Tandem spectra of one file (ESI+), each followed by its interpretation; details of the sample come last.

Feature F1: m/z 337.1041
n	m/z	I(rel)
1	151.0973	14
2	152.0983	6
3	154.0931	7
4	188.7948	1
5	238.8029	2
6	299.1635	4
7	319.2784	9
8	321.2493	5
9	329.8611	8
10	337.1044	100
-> Best ion formula, uncertain: C18H18NaO5+. This ion alone may not settle the call. Observed at 5.7 min.

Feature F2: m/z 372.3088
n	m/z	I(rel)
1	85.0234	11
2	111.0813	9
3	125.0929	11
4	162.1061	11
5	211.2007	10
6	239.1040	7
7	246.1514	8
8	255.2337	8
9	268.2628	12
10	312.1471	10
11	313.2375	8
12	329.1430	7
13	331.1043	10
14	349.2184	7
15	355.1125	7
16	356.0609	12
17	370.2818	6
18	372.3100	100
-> Best ion formula, uncertain: C21H42NO4+. This scan alone may not settle the call. Observed at 5.7 min.

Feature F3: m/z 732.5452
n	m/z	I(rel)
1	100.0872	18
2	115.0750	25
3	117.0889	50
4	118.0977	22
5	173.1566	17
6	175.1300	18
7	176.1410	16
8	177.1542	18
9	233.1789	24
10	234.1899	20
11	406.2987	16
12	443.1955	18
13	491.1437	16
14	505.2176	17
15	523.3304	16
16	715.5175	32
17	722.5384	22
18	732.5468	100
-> Best ion formula, uncertain: C36H78NO13+. This ion alone may not settle the call. Much of the strong signal is not assigned to this ion. Observed at 5.8 min.

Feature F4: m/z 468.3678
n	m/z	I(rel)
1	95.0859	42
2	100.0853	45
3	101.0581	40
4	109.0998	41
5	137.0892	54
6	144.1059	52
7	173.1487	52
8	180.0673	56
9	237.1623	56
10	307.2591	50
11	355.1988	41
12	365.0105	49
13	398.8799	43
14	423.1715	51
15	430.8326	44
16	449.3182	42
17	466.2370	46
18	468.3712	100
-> Best ion formula, uncertain: C27H50NO5+. Much of the strong signal is not assigned to this ion. Observed at 5.8 min.

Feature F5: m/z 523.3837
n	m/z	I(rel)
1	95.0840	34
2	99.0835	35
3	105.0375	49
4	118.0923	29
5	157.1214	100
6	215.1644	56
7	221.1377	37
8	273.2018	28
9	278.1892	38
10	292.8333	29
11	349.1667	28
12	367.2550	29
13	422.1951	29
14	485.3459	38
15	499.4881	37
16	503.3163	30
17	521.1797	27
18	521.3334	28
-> The ion is C27H55O9+. This scan alone may not settle the call. Much of the strong signal is not assigned to this ion. Observed at 5.9 min.

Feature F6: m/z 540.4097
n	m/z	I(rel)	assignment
1	87.0444	9	C4H7O2+
2	99.0783	32
3	101.0956	12	C6H13O+
4	115.0759	16	C6H11O2+
5	117.0870	13
6	131.0840	8	C10H11+
7	133.0830	9
8	157.1221	65	C9H17O2+
9	175.1364	9
10	215.1649	49	C12H23O3+
11	216.1466	9
12	233.1700	13
13	291.2184	9
14	507.5038	8
15	523.3832	90	C27H55O9+ (NH3 lost)
16	523.4400	10
17	524.3925	21
18	540.4106	100	C27H58NO9+ (precursor)
-> Ion C27H58NO9+, likely [M+NH4]+ of C27H54O9; structure open. Confidence 0.90. Observed at 5.9 min.
Candidates for C27H54O9 [M+NH4]+, with the chance of each: C=CCOCC(C)OCC(C)OCC(C)OCC(C)OCC(C)OCC(C)OCC(C)OCC(C)O (in silico), p=0.14; CCC(C)(C)C(=O)OCCCOCCCOCCCOCCCOCCCOCCCOCCCO, p=0.08; C=CCOC(C)COC(C)COC(C)COC(C)COC(C)COC(C)COC(C)COC(C)CO (in silico), p=0.06; other, p=0.72

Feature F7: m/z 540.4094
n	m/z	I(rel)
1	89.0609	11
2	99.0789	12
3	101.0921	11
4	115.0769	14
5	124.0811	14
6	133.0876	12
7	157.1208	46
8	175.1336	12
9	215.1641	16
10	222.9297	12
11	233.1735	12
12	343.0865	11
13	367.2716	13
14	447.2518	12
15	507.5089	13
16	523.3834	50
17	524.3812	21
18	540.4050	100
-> The ion is C27H58NO9+. This scan alone may not settle the call. Observed at 5.9 min.

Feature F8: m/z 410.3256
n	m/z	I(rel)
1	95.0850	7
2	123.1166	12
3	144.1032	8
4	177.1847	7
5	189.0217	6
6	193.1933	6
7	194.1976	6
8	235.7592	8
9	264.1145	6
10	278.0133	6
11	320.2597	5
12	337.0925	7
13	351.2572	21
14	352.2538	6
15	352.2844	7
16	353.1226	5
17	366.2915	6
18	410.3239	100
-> Best ion formula, uncertain: C24H44NO4+. This scan alone may not settle the call. Observed at 6.0 min.

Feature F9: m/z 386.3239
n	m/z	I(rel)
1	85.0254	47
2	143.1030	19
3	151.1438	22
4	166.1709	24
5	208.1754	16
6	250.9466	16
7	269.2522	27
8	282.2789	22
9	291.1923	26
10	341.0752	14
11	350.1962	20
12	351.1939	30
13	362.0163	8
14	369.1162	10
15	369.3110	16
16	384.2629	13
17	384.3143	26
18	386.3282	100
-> Best ion formula, uncertain: C22H44NO4+. This scan alone may not settle the call. Much of the strong signal is not assigned to this ion. Observed at 6.0 min.

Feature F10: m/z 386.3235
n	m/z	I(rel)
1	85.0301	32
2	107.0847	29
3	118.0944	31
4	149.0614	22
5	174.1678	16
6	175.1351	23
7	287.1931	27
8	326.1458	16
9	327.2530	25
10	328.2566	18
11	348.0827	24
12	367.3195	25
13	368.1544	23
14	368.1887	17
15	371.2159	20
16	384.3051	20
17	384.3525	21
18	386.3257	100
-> Best ion formula, uncertain: C22H44NO4+. This scan alone may not settle the call. Much of the strong signal is not assigned to this ion. Observed at 6.0 min.

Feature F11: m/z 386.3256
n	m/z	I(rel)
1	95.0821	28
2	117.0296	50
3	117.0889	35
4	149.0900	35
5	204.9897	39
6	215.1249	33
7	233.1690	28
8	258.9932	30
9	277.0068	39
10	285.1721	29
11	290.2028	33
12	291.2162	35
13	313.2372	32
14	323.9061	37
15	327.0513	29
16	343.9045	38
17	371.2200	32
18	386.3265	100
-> Best ion formula, uncertain: C22H44NO4+. This scan alone may not settle the call. Much of the strong signal is not assigned to this ion. Observed at 6.1 min.

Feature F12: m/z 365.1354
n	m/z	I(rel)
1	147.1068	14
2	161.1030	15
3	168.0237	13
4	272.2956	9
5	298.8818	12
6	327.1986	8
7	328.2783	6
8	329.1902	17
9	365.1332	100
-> Best ion formula, uncertain: C20H22NaO5+. This ion alone may not settle the call. Observed at 6.2 min.

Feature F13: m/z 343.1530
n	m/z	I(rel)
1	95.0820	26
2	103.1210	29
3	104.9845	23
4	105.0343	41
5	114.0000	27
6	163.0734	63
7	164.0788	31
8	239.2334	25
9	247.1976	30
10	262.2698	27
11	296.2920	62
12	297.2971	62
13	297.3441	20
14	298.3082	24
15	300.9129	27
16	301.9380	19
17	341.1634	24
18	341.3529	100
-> The ion is C20H23O5+. This scan alone may not settle the call. Much of the strong signal is not assigned to this ion. Observed at 6.2 min.

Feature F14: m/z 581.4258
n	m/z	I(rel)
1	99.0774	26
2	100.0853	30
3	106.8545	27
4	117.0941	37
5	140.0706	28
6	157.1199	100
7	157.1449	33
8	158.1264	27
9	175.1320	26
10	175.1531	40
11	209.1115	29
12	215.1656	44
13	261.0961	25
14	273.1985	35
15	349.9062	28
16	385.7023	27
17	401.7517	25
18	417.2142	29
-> The ion is C30H61O10+. This scan alone may not settle the call. Much of the strong signal is not assigned to this ion. Observed at 6.2 min.

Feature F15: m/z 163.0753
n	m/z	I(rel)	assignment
1	105.0331	100	C7H5O+ (C3H6O lost)
2	105.0538	22
3	106.0371	25
4	107.0498	22	C7H7O+ (C3H4O lost)
5	163.0742	97	C10H11O2+ (precursor)
-> Ion C10H11O2+, likely [M+H]+ of C10H10O2; structure open. Confidence 0.85. Observed at 6.2 min.
Candidates for C10H10O2 [M+H]+, with the chance of each: Benzoylacetone, CC(=O)CC(=O)c1ccccc1, p=0.30; 6-prop-2-ynoxycyclohexa-1,3-diene-1-carbaldehyde, C#CCOC1CC=CC=C1C=O, p=0.18; 1-(7-methoxycyclohepta-1,3,4,6-tetraen-1-yl)ethanone, COC1=CC=C=CC=C1C(C)=O, p=0.07; Allyl benzoate, C=CCOC(=O)c1ccccc1, p=0.07; other, p=0.38

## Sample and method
Organism or sample type: Homo sapiens
Mass spectrometer: maXis
Study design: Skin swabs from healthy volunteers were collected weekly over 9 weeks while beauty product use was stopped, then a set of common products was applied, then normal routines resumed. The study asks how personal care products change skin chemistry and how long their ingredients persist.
Treatment: personal products resumed
Time: week 9
Method: C18 positive ESI, maXis Q-TOF
Clinical group: healthy
Material: skin swab, Armpit
Title: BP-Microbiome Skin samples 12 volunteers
